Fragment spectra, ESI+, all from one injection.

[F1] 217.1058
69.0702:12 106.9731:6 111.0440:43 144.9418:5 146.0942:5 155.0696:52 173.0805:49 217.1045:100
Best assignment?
Candidate ion formulas, none certain: C10H17O5+ 0.81. Top candidate: [M+H]+ of C10H16O5. If C10H17O5+: fragments: 173.0805 C8H13O4+, 155.0696 C8H11O3+, 111.0440 C6H7O2+, 69.0702 C5H9+. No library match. It comes off at 11.5 min.

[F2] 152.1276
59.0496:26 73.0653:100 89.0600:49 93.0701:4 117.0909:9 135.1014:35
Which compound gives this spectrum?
[M+NH4]+ of C6H14O3, probably 2-(2-Ethoxyethoxy)ethanol, CCOCCOCCO. Likely class: Organooxygen compounds. Confidence 0.81. It comes off at 11.5 min.
Chance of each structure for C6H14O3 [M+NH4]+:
  0.81 2-(2-Ethoxyethoxy)ethanol, CCOCCOCCO
  0.19 not listed
Fragment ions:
  135.1014 C6H15O3+ (NH3 lost)
  117.0909 C6H13O2+ (H2O + NH3 lost)
  89.0600 C4H9O2+ (C2H9NO lost)
  73.0653 C4H9O+ from *CCOCC
  59.0496 C3H7O+ (C3H11NO2 lost)

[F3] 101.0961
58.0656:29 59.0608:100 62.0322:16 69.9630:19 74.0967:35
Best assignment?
Tentative composition C6H13O+. A better scan would help confirm this. Much of the strong signal is not assigned to this ion. It comes off at 11.5 min.

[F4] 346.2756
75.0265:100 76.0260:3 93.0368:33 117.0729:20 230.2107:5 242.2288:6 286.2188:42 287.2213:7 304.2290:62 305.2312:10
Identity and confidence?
Losses from the precursor: C3H6 to 304.2290. Candidate ion formulas, none certain: C19H40NO2S+ 0.12. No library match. It comes off at 11.5 min.

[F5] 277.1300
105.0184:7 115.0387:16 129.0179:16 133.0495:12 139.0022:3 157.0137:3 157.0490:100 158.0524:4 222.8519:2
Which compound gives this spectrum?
Low-mass fragments fit 115.0387 C5H7O3+, 105.0184 C3H5O4+. Formula: undetermined. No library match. It comes off at 11.5 min.

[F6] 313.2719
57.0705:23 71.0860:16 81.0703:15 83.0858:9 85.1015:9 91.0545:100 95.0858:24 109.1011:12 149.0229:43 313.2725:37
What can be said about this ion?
A weak lead: MG 16:0, C19H38O4, [M+H-H2O]+. Confidence 0.57. It comes off at 11.6 min.
Fragment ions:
  313.2725 C19H37O3+ (precursor)
  109.1011 C8H13+
  95.0858 C7H11+
  91.0545 C7H7+
  85.1015 C6H13+
  83.0858 C6H11+
  81.0703 C6H9+
  71.0860 C5H11+
  57.0705 C4H9+

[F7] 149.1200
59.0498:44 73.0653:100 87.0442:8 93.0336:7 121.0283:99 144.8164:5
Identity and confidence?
Formula: undetermined. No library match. It comes off at 11.6 min.

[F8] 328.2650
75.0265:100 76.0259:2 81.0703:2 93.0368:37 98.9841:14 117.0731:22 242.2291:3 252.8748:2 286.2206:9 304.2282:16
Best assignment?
Candidate ion formulas, none certain: C19H38NOS+ 0.43. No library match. It comes off at 11.6 min.

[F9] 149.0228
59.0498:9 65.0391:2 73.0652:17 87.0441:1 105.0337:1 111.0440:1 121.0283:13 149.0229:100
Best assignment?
Composition C8H5O3+; not identified further. It comes off at 11.6 min.

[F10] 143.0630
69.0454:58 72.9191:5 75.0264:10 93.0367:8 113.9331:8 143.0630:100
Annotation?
Likely formula C6H10N2S ([M+H]+, ion C6H11N2S+). A better scan would help confirm this. Confidence 0.81. It comes off at 11.7 min.
Chance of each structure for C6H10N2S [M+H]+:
  0.39 3-imidazol-1-ylpropane-1-thiol, SCCCn1ccnc1
  0.61 not listed
Fragment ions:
  143.0630 C6H11N2S+ (precursor)
  75.0264 C3H7S+ (C3H4N2 lost)
  69.0454 C3H5N2+ (C3H6S lost)

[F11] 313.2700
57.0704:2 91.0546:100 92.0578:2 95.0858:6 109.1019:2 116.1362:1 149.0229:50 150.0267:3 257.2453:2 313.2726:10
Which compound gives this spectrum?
Low-mass fragments fit 95.0858 C7H11+, 91.0546 C7H7+. Commonly read as 91.0546 (benzyl or tropylium), though other structures fit. Formula: undetermined. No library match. It comes off at 11.7 min.

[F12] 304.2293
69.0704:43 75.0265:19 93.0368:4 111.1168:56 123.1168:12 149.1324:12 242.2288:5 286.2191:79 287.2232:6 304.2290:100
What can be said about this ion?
Losses from the precursor: H2O to 286.2191. Candidate ion formulas, none certain: C16H34NO2S+ 0.62. Top candidate: [M+H]+ of C16H33NO2S. If C16H34NO2S+: main product ions: 286.2191 C16H32NOS+, 149.1324 C11H17+, 123.1168 C9H15+, 111.1168 C8H15+, 93.0368 C3H9OS+, 75.0265 C3H7S+, 69.0704 C5H9+. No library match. It comes off at 11.8 min.

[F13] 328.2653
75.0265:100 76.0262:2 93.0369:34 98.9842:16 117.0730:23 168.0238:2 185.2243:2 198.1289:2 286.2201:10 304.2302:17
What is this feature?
Losses from the precursor: C3H6 to 286.2201. Candidate ion formulas, none certain: C19H38NOS+ 0.22. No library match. It comes off at 11.8 min.

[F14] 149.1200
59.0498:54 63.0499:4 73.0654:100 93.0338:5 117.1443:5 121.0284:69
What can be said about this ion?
Formula: undetermined. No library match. It comes off at 11.8 min.

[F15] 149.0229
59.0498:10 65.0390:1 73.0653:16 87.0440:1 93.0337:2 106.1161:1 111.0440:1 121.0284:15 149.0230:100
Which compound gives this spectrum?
Composition C8H5O3+; not identified further. May be an in-source fragment. It comes off at 11.8 min.

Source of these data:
Organisms in the study include: Bacteria, Fungi
MS platform: Q Exactive Plus
Study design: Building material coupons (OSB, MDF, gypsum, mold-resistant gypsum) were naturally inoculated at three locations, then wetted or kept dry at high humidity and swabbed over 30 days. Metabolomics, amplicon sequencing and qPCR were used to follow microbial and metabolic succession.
Material: building material coupon swab
Setting: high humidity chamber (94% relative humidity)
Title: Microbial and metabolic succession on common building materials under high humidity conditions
Keywords: metabolomics, built environment
